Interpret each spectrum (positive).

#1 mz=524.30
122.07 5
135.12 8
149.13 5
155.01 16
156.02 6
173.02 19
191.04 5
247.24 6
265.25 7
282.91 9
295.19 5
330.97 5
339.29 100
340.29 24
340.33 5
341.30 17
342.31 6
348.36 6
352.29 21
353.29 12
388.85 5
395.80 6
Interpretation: Tentative composition C24H47NO9P+. This scan alone may not settle the call. Estimated probability 0.73. RT 51.9 min.

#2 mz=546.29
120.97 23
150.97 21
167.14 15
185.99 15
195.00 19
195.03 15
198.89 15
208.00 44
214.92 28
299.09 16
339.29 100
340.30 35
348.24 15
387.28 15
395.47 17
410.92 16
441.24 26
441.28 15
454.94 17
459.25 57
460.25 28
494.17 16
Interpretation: Tentatively the lipid LPS 18:1 (C24H46NO9P, [M+Na]+). RT 52.1 min.

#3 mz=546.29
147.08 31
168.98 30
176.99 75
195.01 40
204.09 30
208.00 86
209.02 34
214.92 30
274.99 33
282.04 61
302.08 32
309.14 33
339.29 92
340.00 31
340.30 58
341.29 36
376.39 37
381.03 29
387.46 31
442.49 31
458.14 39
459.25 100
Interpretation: Tentative composition C24H46NNaO9P+. Another ion of the same compound would help confirm this. RT 52.0 min.

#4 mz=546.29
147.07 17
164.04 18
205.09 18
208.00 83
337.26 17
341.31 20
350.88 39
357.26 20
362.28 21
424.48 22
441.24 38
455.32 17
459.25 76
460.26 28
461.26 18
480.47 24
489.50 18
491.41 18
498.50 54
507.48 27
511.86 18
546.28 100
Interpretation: Tentative composition C24H46NNaO9P+. Another ion of the same compound would help confirm this. RT 51.9 min.

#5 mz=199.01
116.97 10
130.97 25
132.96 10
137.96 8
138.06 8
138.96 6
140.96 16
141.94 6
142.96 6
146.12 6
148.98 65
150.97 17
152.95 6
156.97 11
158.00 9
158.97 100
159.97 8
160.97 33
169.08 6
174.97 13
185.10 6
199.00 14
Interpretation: Likely inorganic or metal-containing ion. Estimated probability 0.65. RT 52.7 min.

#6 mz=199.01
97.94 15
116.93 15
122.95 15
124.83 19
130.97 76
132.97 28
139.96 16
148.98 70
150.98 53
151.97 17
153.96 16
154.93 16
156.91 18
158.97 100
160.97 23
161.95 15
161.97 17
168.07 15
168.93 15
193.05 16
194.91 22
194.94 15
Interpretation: Likely inorganic or metal-containing ion. Estimated probability 0.65. RT 51.9 min.

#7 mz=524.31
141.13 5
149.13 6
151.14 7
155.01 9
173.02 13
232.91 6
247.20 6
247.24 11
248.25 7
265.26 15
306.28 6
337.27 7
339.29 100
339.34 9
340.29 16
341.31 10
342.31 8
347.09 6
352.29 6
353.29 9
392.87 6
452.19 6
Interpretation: Tentative composition C24H47NO9P+. This scan alone may not settle the call. Estimated probability 0.77. RT 52.4 min.

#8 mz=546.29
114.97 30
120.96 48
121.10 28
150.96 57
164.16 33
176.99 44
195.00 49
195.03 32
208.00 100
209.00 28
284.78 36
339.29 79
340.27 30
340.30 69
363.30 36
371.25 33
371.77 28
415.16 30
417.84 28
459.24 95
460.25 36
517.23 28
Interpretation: Tentative composition C24H46NNaO9P+. Another ion of the same compound would help confirm this. RT 52.3 min.

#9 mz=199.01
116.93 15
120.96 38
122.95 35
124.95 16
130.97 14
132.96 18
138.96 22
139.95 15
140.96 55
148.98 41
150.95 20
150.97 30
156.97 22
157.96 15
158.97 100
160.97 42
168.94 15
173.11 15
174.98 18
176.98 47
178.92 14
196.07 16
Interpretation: Likely inorganic or metal-containing ion. Estimated probability 0.65. RT 52.9 min.

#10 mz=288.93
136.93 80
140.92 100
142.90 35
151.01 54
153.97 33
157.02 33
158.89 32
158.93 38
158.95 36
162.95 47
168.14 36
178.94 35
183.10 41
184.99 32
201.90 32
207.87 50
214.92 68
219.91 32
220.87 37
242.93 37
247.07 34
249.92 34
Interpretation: Likely inorganic or metal-containing ion. Estimated probability 0.65. RT 51.6 min.

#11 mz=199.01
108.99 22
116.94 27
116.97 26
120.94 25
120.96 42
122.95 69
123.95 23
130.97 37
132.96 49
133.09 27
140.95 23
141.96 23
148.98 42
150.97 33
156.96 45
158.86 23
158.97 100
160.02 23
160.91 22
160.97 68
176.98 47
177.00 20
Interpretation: Likely inorganic or metal-containing ion. Estimated probability 0.65. RT 52.4 min.

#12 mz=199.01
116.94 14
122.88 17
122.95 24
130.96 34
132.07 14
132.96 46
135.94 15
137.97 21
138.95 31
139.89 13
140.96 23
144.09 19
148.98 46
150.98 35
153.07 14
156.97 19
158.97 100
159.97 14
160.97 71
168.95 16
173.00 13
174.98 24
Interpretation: Likely inorganic or metal-containing ion. Estimated probability 0.65. RT 52.2 min.

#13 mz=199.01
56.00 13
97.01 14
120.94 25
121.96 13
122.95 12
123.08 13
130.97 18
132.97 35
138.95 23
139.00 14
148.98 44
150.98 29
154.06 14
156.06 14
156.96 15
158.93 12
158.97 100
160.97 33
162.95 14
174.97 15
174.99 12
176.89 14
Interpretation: Likely inorganic or metal-containing ion. Estimated probability 0.65. RT 52.2 min.

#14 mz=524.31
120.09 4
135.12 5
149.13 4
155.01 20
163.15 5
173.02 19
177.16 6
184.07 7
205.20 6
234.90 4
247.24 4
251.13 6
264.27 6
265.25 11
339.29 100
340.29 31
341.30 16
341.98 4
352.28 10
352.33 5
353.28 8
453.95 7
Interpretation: Tentative composition C24H47NO9P+. This scan alone may not settle the call. Estimated probability 0.73. RT 51.9 min.

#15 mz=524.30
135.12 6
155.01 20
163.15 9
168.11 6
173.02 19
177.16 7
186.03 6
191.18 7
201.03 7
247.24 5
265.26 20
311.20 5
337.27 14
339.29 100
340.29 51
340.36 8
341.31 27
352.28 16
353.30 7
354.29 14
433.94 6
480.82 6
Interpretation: Tentative composition C24H47NO9P+. Likely class: Glycerophospholipids. Estimated probability 0.78. RT 52.0 min.

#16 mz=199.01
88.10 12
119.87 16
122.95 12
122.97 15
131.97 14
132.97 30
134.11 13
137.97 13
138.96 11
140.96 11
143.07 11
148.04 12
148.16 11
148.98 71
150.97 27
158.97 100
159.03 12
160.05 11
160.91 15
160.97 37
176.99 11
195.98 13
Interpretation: Likely inorganic or metal-containing ion. Estimated probability 0.65. RT 52.2 min.

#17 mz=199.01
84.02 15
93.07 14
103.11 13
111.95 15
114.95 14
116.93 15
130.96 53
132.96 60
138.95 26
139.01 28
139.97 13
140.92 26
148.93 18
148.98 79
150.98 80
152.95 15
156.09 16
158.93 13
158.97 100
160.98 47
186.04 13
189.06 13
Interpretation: Likely inorganic or metal-containing ion. Estimated probability 0.65. RT 51.8 min.

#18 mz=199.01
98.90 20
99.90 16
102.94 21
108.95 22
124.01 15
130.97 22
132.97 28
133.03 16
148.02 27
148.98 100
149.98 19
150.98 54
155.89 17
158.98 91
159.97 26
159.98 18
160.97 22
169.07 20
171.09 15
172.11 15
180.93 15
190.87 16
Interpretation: Likely inorganic or metal-containing ion. Estimated probability 0.65. RT 51.7 min.

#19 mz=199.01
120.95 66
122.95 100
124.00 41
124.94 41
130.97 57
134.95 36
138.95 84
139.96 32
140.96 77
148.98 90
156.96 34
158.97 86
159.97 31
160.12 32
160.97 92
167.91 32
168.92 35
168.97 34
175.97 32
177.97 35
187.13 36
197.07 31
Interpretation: Likely inorganic or metal-containing ion. Estimated probability 0.65. RT 52.8 min.

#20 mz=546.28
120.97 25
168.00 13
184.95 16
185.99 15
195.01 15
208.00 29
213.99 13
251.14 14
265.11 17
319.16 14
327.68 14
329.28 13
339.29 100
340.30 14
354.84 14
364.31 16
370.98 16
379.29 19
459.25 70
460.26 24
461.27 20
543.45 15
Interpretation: Tentative composition C24H46NNaO9P+. Another ion of the same compound would help confirm this. RT 52.3 min.

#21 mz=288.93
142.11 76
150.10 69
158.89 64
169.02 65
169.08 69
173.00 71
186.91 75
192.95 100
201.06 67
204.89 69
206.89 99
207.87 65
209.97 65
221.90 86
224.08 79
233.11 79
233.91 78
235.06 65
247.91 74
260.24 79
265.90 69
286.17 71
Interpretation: Likely inorganic or metal-containing ion. Estimated probability 0.65. RT 52.3 min.

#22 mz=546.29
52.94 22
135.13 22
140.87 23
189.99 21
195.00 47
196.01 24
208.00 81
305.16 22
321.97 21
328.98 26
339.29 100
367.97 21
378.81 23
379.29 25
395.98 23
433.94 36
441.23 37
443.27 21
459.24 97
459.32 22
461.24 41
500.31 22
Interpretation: Tentative composition C24H46NNaO9P+. Another ion of the same compound would help confirm this. RT 52.0 min.

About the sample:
Species: Homo sapiens
MS platform: maXis
Preparation in this study: Sputum collected in liquid nitrogen dewar; extracted with ethyl acetate and methanol; 1 hour HPLC run on maXis QTOF.
Material: sputum
Method: maXis, HPLC 1 hour
Clinical group: cystic fibrosis
Data set: HPLC CF Sputa Ex v St May 2014 maxis
